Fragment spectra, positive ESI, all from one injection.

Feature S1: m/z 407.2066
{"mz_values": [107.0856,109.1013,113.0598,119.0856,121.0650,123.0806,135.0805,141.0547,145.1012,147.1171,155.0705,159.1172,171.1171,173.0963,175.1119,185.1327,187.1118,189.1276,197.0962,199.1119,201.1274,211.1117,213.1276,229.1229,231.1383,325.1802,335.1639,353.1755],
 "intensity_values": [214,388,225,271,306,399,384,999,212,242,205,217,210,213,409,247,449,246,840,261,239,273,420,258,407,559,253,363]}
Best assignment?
Mass differences fit 3 H2O to 353.1755. Ranked ion formulas (unconfirmed): C22H31O7+ (score 0.90, explains 100%). The first would be C22H30O7 as [M+H]+. If C22H31O7+: assigned ions: 353.1755 C22H25O4+, 335.1639 C22H23O3+, 325.1802 C21H25O3+, 231.1383 C15H19O2+, 229.1229 C15H17O2+, 213.1276 C15H17O+, 211.1117 C15H15O+, 201.1274 C14H17O+, 199.1119 C14H15O+, 197.0962 C14H13O+, 189.1276 C13H17O+, 187.1118 C13H15O+, 185.1327 C14H17+, 175.1119 C12H15O+, 173.0963 C12H13O+, 171.1171 C13H15+, 159.1172 C12H15+, 155.0705 C8H11O3+, 147.1171 C11H15+, 145.1012 C11H13+, 141.0547 C7H9O3+, 135.0805 C9H11O+, 123.0806 C8H11O+, 121.0650 C8H9O+, 119.0856 C9H11+, 113.0598 C6H9O2+, 109.1013 C8H13+, 107.0856 C8H11+. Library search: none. Eluted at 3.9 min.

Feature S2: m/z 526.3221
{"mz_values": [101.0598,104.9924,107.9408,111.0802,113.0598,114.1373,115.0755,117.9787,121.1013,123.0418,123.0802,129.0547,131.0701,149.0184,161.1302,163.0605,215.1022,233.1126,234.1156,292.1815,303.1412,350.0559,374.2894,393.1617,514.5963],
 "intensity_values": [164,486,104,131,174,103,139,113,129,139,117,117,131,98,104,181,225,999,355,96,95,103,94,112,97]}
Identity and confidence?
By mass alone: 163.0605 C6H11O5+, 131.0701 C6H11O3+, 129.0547 C6H9O3+, 123.0802 C8H11O+, 121.1013 C9H13+, 115.0755 C6H11O2+, 113.0598 C6H9O2+, 111.0802 C7H11O+, 101.0598 C5H9O2+. Often a marker: 163.0605 (hexose oxonium); isomers are possible. Formula: undetermined. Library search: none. Eluted at 4.8 min.

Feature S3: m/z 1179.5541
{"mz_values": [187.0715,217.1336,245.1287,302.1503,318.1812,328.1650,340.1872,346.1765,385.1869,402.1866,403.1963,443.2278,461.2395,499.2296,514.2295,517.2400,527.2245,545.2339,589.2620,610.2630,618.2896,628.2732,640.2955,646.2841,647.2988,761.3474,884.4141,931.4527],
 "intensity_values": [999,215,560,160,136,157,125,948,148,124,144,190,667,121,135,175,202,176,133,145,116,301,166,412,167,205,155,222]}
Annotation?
Formula: undetermined. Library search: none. Eluted at 3.5 min.

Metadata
Species: Lysinibacillus sp. BK089
MS platform: Q Exactive
Preparation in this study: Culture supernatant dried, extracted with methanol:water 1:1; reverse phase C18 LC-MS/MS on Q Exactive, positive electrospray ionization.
Material: culture supernatant
Strain: Lysinibacillus sp. BK089
Extract: methanol-water (1:1)
Method: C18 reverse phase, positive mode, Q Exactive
Medium: R2A
Dataset: Populus trees 153 microbial isolates
Keywords: Populus tree, Plant-microbiome
MassIVE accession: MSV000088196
